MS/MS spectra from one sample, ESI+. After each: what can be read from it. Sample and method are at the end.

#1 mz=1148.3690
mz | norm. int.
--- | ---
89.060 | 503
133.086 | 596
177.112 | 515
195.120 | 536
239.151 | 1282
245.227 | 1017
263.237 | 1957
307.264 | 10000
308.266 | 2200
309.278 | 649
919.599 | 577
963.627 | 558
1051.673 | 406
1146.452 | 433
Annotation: Small ions: 133.086 C6H13O3+, 89.060 C4H9O2+. tR 720 s.

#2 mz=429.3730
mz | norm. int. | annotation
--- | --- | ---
137.097 | 442 | C9H13O+
149.095 | 869 | 
151.076 | 359 | 
163.112 | 1036 | C11H15O+
164.083 | 1230 | C10H12O2+•
165.091 | 10000 | C10H13O2+
166.095 | 854 | 
167.069 | 514 | 
175.112 | 396 | 
177.091 | 1322 | C11H13O2+
191.106 | 967 | C12H15O2+
205.122 | 1229 | C13H17O2+
219.138 | 718 | C14H19O2+
429.372 | 1011 | C29H49O2+ precursor
Annotation: Likely formula C29H48O2 ([M+H]+, ion C29H49O2+). Class: Prenol lipids. (p = 0.74). tR 602 s.
Chance of each structure for C29H48O2 [M+H]+: 0.30 C=C(C)CCCC(C)CCCC(C)CCCC1(C)CCc2c(C)c(O)c(C)c(C)c2O1 | 0.03 C=C(C)C(CCC(C)CCCC(C)C)CCC1(C)CCc2c(C)c(O)c(C)c(C)c2O1 | 0.67 not listed

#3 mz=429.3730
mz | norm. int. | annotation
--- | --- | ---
139.073 | 496 | 
149.100 | 483 | 
151.077 | 474 | 
163.112 | 737 | C11H15O+
164.075 | 1355 | 
165.061 | 402 | 
165.092 | 10000 | C10H13O2+
166.093 | 1395 | 
167.070 | 684 | 
177.092 | 840 | C11H13O2+
191.105 | 925 | 
205.126 | 1310 | 
219.142 | 465 | 
429.373 | 733 | C29H49O2+ precursor
Annotation: Ion formula probably C29H49O2+. The call may need more than this one scan. (p = 0.72). tR 542 s.
Chance of each structure for C29H48O2 [M+H]+: 0.22 CCC(CCC(C)C1CCC2C3C(=O)C=C4CC(O)CCC4(C)C3CCC12C)C(C)C | 0.03 Stigmastane-3,6-dione, CCC(CCC(C)C1CCC2C3CC(=O)C4CC(=O)CCC4(C)C3CCC12C)C(C)C | 0.03 CCC(CCC(C)C1CCC2C3C(C=O)=C4CC(O)CCC4(C)C3CCC12C)C(C)C | 0.72 not listed

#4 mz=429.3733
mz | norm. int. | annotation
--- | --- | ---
136.081 | 591 | 
149.097 | 1088 | C10H13O+
163.110 | 603 | 
164.072 | 2791 | 
165.092 | 10000 | C10H13O2+
166.096 | 1560 | 
167.071 | 905 | 
177.092 | 1188 | 
187.111 | 555 | 
191.109 | 916 | 
205.122 | 910 | C13H17O2+
219.135 | 544 | 
427.336 | 739 | 
429.370 | 975 | C29H49O2+ precursor
Annotation: Ion formula probably C29H49O2+. The call may need more than this one scan. (p = 0.78). tR 540 s.
Chance of each structure for C29H48O2 [M+H]+: 0.26 CCC(CCC(C)C1CCC2C3C(=O)C=C4CC(O)CCC4(C)C3CCC12C)C(C)C | 0.04 Stigmastane-3,6-dione, CCC(CCC(C)C1CCC2C3CC(=O)C4CC(=O)CCC4(C)C3CCC12C)C(C)C | 0.04 CCC(CCC(C)C1CCC2C3C(C=O)=C4CC(O)CCC4(C)C3CCC12C)C(C)C | 0.03 CCC(CCC(C)C1CCC2C3C(=O)C(=O)C4CCCCC4(C)C3CCC12C)C(C)C | 0.63 not listed

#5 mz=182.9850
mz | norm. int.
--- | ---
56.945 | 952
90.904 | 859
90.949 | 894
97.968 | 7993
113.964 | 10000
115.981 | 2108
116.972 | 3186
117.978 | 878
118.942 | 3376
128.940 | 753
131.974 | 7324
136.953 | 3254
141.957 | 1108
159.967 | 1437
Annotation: Likely inorganic or metal-containing ion. (p = 0.80). tR 806 s.

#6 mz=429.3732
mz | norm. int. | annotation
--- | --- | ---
135.080 | 474 | C9H11O+
137.095 | 568 | C9H13O+
149.096 | 1226 | C10H13O+
163.112 | 1324 | C11H15O+
164.084 | 452 | 
165.091 | 10000 | C10H13O2+
166.094 | 889 | 
175.111 | 533 | C12H15O+
177.091 | 1719 | C11H13O2+
191.106 | 1730 | C12H15O2+
205.122 | 1533 | C13H17O2+
219.138 | 816 | C14H19O2+
233.154 | 449 | C15H21O2+
429.372 | 1631 | C29H49O2+ precursor
Annotation: Likely formula C29H48O2 ([M+H]+, ion C29H49O2+). Class: Prenol lipids. (p = 0.74). tR 792 s.
Chance of each structure for C29H48O2 [M+H]+: 0.30 C=C(C)CCCC(C)CCCC(C)CCCC1(C)CCc2c(C)c(O)c(C)c(C)c2O1 | 0.03 C=C(C)C(CCC(C)CCCC(C)C)CCC1(C)CCc2c(C)c(O)c(C)c(C)c2O1 | 0.67 not listed

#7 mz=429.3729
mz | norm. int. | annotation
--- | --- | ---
137.096 | 595 | C9H13O+
149.097 | 764 | C10H13O+
151.074 | 592 | 
163.112 | 580 | C11H15O+
164.080 | 1019 | 
165.090 | 10000 | C10H13O2+
166.094 | 1022 | 
167.068 | 525 | 
175.113 | 731 | 
177.089 | 1025 | 
191.106 | 804 | 
203.110 | 522 | 
205.123 | 1350 | C13H17O2+
429.373 | 1388 | C29H49O2+ precursor
Annotation: Composition C29H49O2+; not identified further. Class: Prenol lipids. A better scan would help confirm this. (p = 0.94). tR 555 s.
Chance of each structure for C29H48O2 [M+H]+: 0.30 C=C(C)CCCC(C)CCCC(C)CCCC1(C)CCc2c(C)c(O)c(C)c(C)c2O1 | 0.03 C=C(C)C(CCC(C)CCCC(C)C)CCC1(C)CCc2c(C)c(O)c(C)c(C)c2O1 | 0.67 not listed

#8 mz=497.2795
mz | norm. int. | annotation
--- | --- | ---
309.117 | 200 | 
441.218 | 2251 | C24H35NaO4P+
442.221 | 798 | 
443.220 | 174 | 
497.279 | 10000 | C28H43NaO4P+ precursor
Annotation: [M+Na]+ of C28H43O4P; best candidate, uncertain: bis(2,4-ditert-butylphenyl) hydrogen phosphate, CC(C)(C)c1ccc(OP(=O)(O)Oc2ccc(C(C)(C)C)cc2C(C)(C)C)c(C(C)(C)C)c1. Class: Organic phosphoric acids and derivatives. This ion alone may not settle the call. (p = 0.54). tR 497 s.

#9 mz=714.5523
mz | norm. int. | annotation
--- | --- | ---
245.226 | 506 | 
250.254 | 988 | C17H32N+
262.253 | 10000 | C18H32N+
263.256 | 2106 | 
272.258 | 688 | C16H34NO2+
280.263 | 1555 | C18H34NO+
504.480 | 529 | 
516.478 | 2883 | C34H62NO2+
517.481 | 756 | 
518.491 | 641 | 
534.491 | 2129 | 
535.493 | 955 | 
696.539 | 699 | C40H74NO8+
697.545 | 402 | 
Annotation: A weak lead: HexCer 34:2;O3, C40H75NO9, [M+H]+. (p = 0.53). tR 594 s.

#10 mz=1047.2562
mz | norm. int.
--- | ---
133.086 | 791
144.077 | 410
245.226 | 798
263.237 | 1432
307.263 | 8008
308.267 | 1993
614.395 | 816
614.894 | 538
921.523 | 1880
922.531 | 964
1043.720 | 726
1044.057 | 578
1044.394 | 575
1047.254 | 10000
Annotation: Small ions: 144.077 C5H10N3O2+, 133.086 C6H13O3+. tR 673 s.

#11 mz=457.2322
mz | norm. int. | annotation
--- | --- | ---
93.071 | 583 | 
95.087 | 418 | C7H11+
120.967 | 1857 | 
121.102 | 671 | C9H13+
123.117 | 496 | C9H15+
137.133 | 708 | C10H17+
176.991 | 437 | 
195.004 | 4126 | C3H9NaO6P+
263.238 | 533 | C18H31O+
337.274 | 5732 | 
338.281 | 2041 | 
377.268 | 2123 | C21H38NaO4+
439.222 | 1186 | C21H37NaO6P+
457.233 | 10000 | C21H39NaO7P+ precursor
Annotation: Composition C21H39NaO7P+; not identified further. Class: Glycerophospholipids. (p = 1.00). tR 429 s.

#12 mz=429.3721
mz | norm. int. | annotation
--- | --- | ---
137.097 | 403 | 
149.098 | 482 | 
151.075 | 648 | C9H11O2+
163.112 | 719 | C11H15O+
164.077 | 1030 | 
165.091 | 10000 | C10H13O2+
166.094 | 1173 | 
167.069 | 548 | 
173.133 | 374 | 
177.090 | 1019 | 
191.107 | 947 | C12H15O2+
205.123 | 1941 | C13H17O2+
219.137 | 799 | 
429.372 | 1044 | C29H49O2+ precursor
Annotation: Likely formula C29H48O2 ([M+H]+, ion C29H49O2+). Class: Prenol lipids. (p = 0.71). tR 553 s.
Chance of each structure for C29H48O2 [M+H]+: 0.30 C=C(C)CCCC(C)CCCC(C)CCCC1(C)CCc2c(C)c(O)c(C)c(C)c2O1 | 0.03 C=C(C)C(CCC(C)CCCC(C)C)CCC1(C)CCc2c(C)c(O)c(C)c(C)c2O1 | 0.67 not listed

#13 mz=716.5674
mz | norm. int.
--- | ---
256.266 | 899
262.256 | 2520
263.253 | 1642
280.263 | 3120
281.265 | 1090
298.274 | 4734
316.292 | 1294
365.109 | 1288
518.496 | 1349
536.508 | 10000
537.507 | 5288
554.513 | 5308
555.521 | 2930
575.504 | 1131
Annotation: Composition C40H78NO9+; not identified further. A better scan would help confirm this. tR 591 s.

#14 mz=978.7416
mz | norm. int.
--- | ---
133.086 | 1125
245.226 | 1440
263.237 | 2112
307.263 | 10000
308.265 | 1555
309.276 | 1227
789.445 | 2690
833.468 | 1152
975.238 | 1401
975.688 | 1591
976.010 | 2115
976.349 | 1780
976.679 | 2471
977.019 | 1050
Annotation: Small ions: 133.086 C6H13O3+. tR 765 s.

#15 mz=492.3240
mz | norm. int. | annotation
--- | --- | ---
251.047 | 3291 | C12H12O4P+
252.050 | 404 | 
307.108 | 6504 | 
308.115 | 1096 | 
363.172 | 10000 | C20H28O4P+
364.176 | 2688 | 
419.233 | 1965 | C24H36O4P+
420.238 | 968 | 
441.217 | 404 | 
475.300 | 740 | 
Annotation: [M+NH4]+ of C28H43O4P; best candidate, uncertain: bis(2,4-ditert-butylphenyl) hydrogen phosphate, CC(C)(C)c1ccc(OP(=O)(O)Oc2ccc(C(C)(C)C)cc2C(C)(C)C)c(C(C)(C)C)c1. Class: Organic phosphoric acids and derivatives. (p = 0.64). tR 498 s.
Chance of each structure for C28H43O4P [M+NH4]+: 0.64 bis(2,4-ditert-butylphenyl) hydrogen phosphate, CC(C)(C)c1ccc(OP(=O)(O)Oc2ccc(C(C)(C)C)cc2C(C)(C)C)c(C(C)(C)C)c1 | 0.04 bis(2,6-ditert-butylphenyl) hydrogen phosphate, CC(C)(C)c1cccc(C(C)(C)C)c1OP(=O)(O)Oc1c(C(C)(C)C)cccc1C(C)(C)C | 0.03 bis(3,5-ditert-butylphenyl) hydrogen phosphate, CC(C)(C)c1cc(OP(=O)(O)Oc2cc(C(C)(C)C)cc(C(C)(C)C)c2)cc(C(C)(C)C)c1 | 0.29 not listed

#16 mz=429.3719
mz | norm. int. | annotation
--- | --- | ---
136.076 | 446 | 
137.092 | 368 | 
139.075 | 501 | C8H11O2+
149.099 | 667 | 
163.108 | 377 | 
164.071 | 2900 | 
165.091 | 10000 | C10H13O2+
166.091 | 1126 | 
177.092 | 979 | 
191.110 | 395 | 
205.120 | 1323 | 
207.096 | 377 | 
219.133 | 574 | 
427.344 | 450 | 
Annotation: Likely formula C29H48O2 ([M+H]+, ion C29H49O2+). A better scan would help confirm this. (p = 0.70). tR 535 s.
Chance of each structure for C29H48O2 [M+H]+: 0.15 Cc1c(C)c2c(c(C)c1O)CCC(C)(C=CCC(C)CCCC(C)CCCC(C)C)O2 | 0.04 Cc1c(C)c2c(c(C)c1O)CCC(C)(CCCC(C)CCCC(C)CCC1CC1C)O2 | 0.04 C=C(C)C(CCC(C)CCCC(C)C)CCC1(C)CCc2c(C)c(O)c(C)c(C)c2O1 | 0.03 CCCCCCCCCCCCCC=CCC1(C)CCc2c(C)c(O)c(C)c(C)c2O1 | 0.74 not listed

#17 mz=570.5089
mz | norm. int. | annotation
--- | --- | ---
245.225 | 1719 | 
250.253 | 1281 | C17H32N+
262.253 | 9355 | C18H32N+
263.240 | 2296 | 
268.263 | 792 | C17H34NO+
272.259 | 1155 | C16H34NO2+
280.263 | 10000 | C18H34NO+
281.263 | 1865 | 
298.274 | 6714 | C18H36NO2+
534.484 | 3152 | 
552.499 | 8765 | C34H66NO4+
553.503 | 2878 | 
554.505 | 813 | 
570.501 | 770 | 
Annotation: Likely formula C34H67NO5 ([M+H]+, ion C34H68NO5+). (p = 0.98). tR 620 s.

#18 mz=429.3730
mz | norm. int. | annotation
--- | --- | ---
137.096 | 485 | C9H13O+
149.097 | 969 | C10H13O+
151.075 | 669 | C9H11O2+
163.112 | 1046 | C11H15O+
164.083 | 1261 | C10H12O2+•
165.056 | 501 | 
165.091 | 10000 | C10H13O2+
166.095 | 1152 | 
167.070 | 1476 | 
177.091 | 1604 | C11H13O2+
191.106 | 1410 | C12H15O2+
205.121 | 1379 | 
219.139 | 793 | 
429.372 | 1135 | C29H49O2+ precursor
Annotation: Ion formula probably C29H49O2+. (p = 0.58). tR 640 s.
Chance of each structure: 0.30 Cc1c(C)c2c(c(C)c1O)C=CC(C)(CCCC(C)CCCC(C)CCCC(C)C)O2 as [M+H]+ | 0.07 Tocopherylquinone, CC1=C(C)C(=O)C(CCC(C)(O)CCCC(C)CCCC(C)CCCC(C)C)=C(C)C1=O as [M+H-H2O]+ | 0.63 not listed

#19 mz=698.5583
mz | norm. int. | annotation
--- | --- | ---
165.093 | 1147 | 
203.052 | 488 | 
250.253 | 439 | C17H32N+
262.253 | 10000 | C18H32N+
263.258 | 2286 | 
270.315 | 457 | C18H40N+
280.262 | 1318 | 
365.108 | 1095 | 
500.482 | 715 | C34H62NO+
518.496 | 1580 | C34H64NO2+
519.492 | 666 | C38H63+
597.484 | 585 | 
680.552 | 775 | 
695.666 | 616 | 
Annotation: Likely formula C40H75NO8 ([M+H]+, ion C40H76NO8+). Class: Sphingolipids. A better scan would help confirm this. (p = 0.81). tR 606 s.

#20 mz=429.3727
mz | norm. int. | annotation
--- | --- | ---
109.100 | 492 | 
137.098 | 405 | 
149.096 | 797 | C10H13O+
151.078 | 640 | 
164.077 | 1432 | 
165.091 | 10000 | C10H13O2+
166.095 | 866 | 
167.070 | 1301 | 
177.091 | 601 | C11H13O2+
191.102 | 366 | 
205.123 | 853 | C13H17O2+
219.138 | 418 | C14H19O2+
427.336 | 696 | 
429.371 | 1183 | C29H49O2+ precursor
Annotation: Composition C29H49O2+; not identified further. Class: Prenol lipids. A better scan would help confirm this. (p = 0.94). tR 673 s.
Chance of each structure for C29H48O2 [M+H]+: 0.30 C=C(C)CCCC(C)CCCC(C)CCCC1(C)CCc2c(C)c(O)c(C)c(C)c2O1 | 0.03 C=C(C)C(CCC(C)CCCC(C)C)CCC1(C)CCc2c(C)c(O)c(C)c(C)c2O1 | 0.67 not listed

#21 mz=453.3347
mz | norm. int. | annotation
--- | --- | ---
187.036 | 10000 | C9H8NaO3+
188.041 | 1231 | 
205.047 | 441 | 
453.336 | 2634 | C28H46NaO3+ precursor
Annotation: Ion formula probably C28H46NaO3+. (p = 0.58). tR 618 s.
Chance of each structure for C28H46O3 [M+Na]+: 0.11 Cc1c(O)cc2c(c1C=O)OC(C)(CCCC(C)CCCC(C)CCCC(C)C)CC2 | 0.10 Cc1cc(O)c(C=O)c2c1OC(C)(CCCC(C)CCCC(C)CCCC(C)C)CC2 | 0.06 CC(=O)c1c(O)ccc2c1OC(C)(CCCC(C)CCCC(C)CCCC(C)C)CC2 | 0.04 CC(=O)c1cc2c(cc1O)OC(C)(CCCC(C)CCCC(C)CCCC(C)C)CC2 | 0.69 not listed

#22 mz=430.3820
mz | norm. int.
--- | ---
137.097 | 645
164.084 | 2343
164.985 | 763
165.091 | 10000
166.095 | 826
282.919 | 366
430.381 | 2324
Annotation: Small ions: 165.091 C10H13O2+, 137.097 C9H13O+. tR 811 s.

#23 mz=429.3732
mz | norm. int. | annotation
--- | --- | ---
135.080 | 317 | 
137.096 | 505 | C9H13O+
149.096 | 884 | C10H13O+
163.112 | 987 | C11H15O+
164.083 | 1683 | C10H12O2+•
165.091 | 10000 | C10H13O2+
166.094 | 1044 | 
167.070 | 327 | 
175.111 | 326 | 
177.091 | 1214 | C11H13O2+
191.106 | 1126 | C12H15O2+
205.122 | 1377 | C13H17O2+
219.137 | 602 | C14H19O2+
429.373 | 1105 | C29H49O2+ precursor
Annotation: Likely formula C29H48O2 ([M+H]+, ion C29H49O2+). Class: Prenol lipids. (p = 0.74). tR 607 s.
Chance of each structure for C29H48O2 [M+H]+: 0.30 C=C(C)CCCC(C)CCCC(C)CCCC1(C)CCc2c(C)c(O)c(C)c(C)c2O1 | 0.03 C=C(C)C(CCC(C)CCCC(C)C)CCC1(C)CCc2c(C)c(O)c(C)c(C)c2O1 | 0.67 not listed

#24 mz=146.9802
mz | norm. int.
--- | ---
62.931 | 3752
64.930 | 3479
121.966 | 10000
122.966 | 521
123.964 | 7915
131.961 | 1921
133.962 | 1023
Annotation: Likely inorganic or metal-containing ion. (p = 0.80). tR 785 s.

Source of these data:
Source given for the study: food metagenome
MS platform: maXis
Preparation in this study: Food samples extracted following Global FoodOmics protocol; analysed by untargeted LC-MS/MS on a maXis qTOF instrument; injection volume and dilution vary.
Material: Beet cold pressed (carrot, apple, ginger, lemon too)
Method: dilution 1x
Study: GFOP - subsets - Qemistree
